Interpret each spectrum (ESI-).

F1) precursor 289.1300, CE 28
53.9997	19
57.0348	34	C3H5O-
59.0142	49	C2H3O2-
87.0088	62	C3H3O3-
97.0660	51	C6H9O-
112.9859	69
113.0610	29	C6H9O2-
118.8967	20
174.9565	42
185.0817	26	C9H13O4-
289.1299	100	precursor
-> Ion formula probably C13H21O7-. This ion alone may not settle the call. Eluted at 12.8 min.

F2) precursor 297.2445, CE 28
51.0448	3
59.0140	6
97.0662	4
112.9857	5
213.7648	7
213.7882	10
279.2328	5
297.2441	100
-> Ion formula probably C18H33O3-. The spectrum may be mixed. Eluted at 12.9 min.

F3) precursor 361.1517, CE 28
57.0347	66	C3H5O-
59.0140	48	C2H3O2-
73.0290	48	C3H5O2-
82.9627	37
87.0091	53	C3H3O3-
89.0239	42	C3H5O3-
90.0723	44
99.0455	100	C5H7O2-
114.9258	44
140.1342	48
226.0608	48
230.1831	38
245.0287	42
-> Ion formula probably C16H25O9-. Eluted at 12.9 min.

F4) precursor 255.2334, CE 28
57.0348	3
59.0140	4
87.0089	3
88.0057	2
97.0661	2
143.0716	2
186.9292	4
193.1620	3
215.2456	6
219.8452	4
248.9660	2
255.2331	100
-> Ion formula C16H31O2-; adduct and structure open. Possibly formed in the source. Eluted at 12.9 min.

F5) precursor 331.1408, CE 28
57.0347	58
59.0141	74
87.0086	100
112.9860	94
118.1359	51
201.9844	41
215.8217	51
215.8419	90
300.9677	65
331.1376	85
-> Ion formula probably C15H23O8-. Eluted at 12.8 min.

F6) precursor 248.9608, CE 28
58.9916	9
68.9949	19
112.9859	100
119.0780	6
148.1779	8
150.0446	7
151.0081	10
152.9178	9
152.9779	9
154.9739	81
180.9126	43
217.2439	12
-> Likely inorganic or metal-containing ion. Eluted at 13.0 min.

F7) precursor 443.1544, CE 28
57.0349	7	C3H5O-
68.9948	44
81.9525	8
112.9860	100	C2H2NaO4-
130.0173	8
213.2673	37
300.9736	16
-> Ion formula probably C18H28NaO11-. This ion alone may not settle the call. Eluted at 12.8 min.

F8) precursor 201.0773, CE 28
57.0348	21	C3H5O-
59.0142	43	C2H3O2-
68.0061	12
87.0088	100	C3H3O3-
97.0290	11	C5H5O2-
99.0458	16	C5H7O2-
99.9263	18
103.0040	24	C3H3O4-
113.0611	34	C6H9O2-
116.9288	42
127.0404	16	C6H7O3-
139.1131	63
141.9354	12
157.0867	23	C8H13O3-
183.1036	18
201.0783	76	precursor
-> Ion formula probably C9H13O5-. The call may need more than this one scan. The spectrum may be mixed. Eluted at 12.8 min.

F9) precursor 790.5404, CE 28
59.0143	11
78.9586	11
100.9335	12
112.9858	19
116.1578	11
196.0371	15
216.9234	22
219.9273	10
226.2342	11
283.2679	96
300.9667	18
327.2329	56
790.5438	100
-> Ion formula probably C45H77NO8P-. Some main peaks are unassigned, so the spectrum may be mixed. Eluted at 12.9 min.

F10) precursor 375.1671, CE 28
61.9881	34
87.0086	100	C3H3O3-
112.9859	44
143.0711	47	C7H11O3-
150.9735	25
158.9815	27
329.1606	84	C16H25O7-
345.1794	33
-> Ion formula C17H27O9-; adduct and structure open. A better scan would help confirm this. The spectrum may be mixed. Eluted at 12.9 min.

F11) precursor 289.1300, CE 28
57.0348	49	C3H5O-
59.0139	55	C2H3O2-
68.9949	36
87.0088	81	C3H3O3-
97.0658	42	C6H9O-
112.9859	71
113.0609	29	C6H9O2-
174.9562	38
185.0821	32	C9H13O4-
201.9712	26
289.1301	100	precursor
-> Ion formula probably C13H21O7-. This ion alone may not settle the call. Eluted at 13.0 min.

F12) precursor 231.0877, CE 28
57.0348	7	C3H5O-
57.0567	7
59.0141	32	C2H3O2-
73.0286	7
87.0089	14	C3H3O3-
89.0245	6	C3H5O3-
97.0296	8	C5H5O2-
97.0656	8	C6H9O-
143.0713	20	C7H11O3-
157.9315	7
175.9416	8
184.9499	29
187.9418	13
213.0759	10
217.2463	10
231.0878	100	precursor
-> Ion formula C10H15O6-; adduct and structure open. A better scan would help confirm this. Eluted at 12.9 min.

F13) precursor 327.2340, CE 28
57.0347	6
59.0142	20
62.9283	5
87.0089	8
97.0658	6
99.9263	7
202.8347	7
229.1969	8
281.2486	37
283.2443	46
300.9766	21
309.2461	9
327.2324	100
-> Ion formula C22H31O2-; adduct and structure open. Possibly formed in the source. Eluted at 12.9 min.

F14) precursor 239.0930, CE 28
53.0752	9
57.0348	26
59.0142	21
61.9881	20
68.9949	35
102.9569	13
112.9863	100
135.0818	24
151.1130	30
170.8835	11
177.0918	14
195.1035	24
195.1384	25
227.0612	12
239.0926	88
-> Ion formula C12H15O5-; adduct and structure open. This ion alone may not settle the call. Eluted at 13.0 min.

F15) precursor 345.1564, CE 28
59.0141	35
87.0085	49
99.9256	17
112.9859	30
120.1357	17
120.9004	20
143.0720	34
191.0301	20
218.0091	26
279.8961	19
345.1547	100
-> Ion formula probably C16H25O8-. Eluted at 12.9 min.

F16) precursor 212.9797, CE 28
87.0088	4
118.9245	10
151.1130	3
168.9896	100	C3F7-
169.0870	4
169.1233	3
-> [M-H]- of C4HF7O2; best candidate, uncertain: PFBA, O=C(O)C(F)(F)C(F)(F)C(F)(F)F. Eluted at 12.8 min.
Possible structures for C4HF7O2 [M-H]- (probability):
PFBA, O=C(O)C(F)(F)C(F)(F)C(F)(F)F (0.57)
not listed (0.43)

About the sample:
Sample origin: Mus musculus
Instrument: Thermo Q Exactive HF hybrid Orbitrap
Preparation in this study: Liver homogenised in PBS, SPLASH internal standards, Bligh-Dyer extraction, resuspended in methanol:chloroform 9:1; Vanquish UHPLC with Q Exactive HF, data-dependent acquisition, positive and negative ESI.
Study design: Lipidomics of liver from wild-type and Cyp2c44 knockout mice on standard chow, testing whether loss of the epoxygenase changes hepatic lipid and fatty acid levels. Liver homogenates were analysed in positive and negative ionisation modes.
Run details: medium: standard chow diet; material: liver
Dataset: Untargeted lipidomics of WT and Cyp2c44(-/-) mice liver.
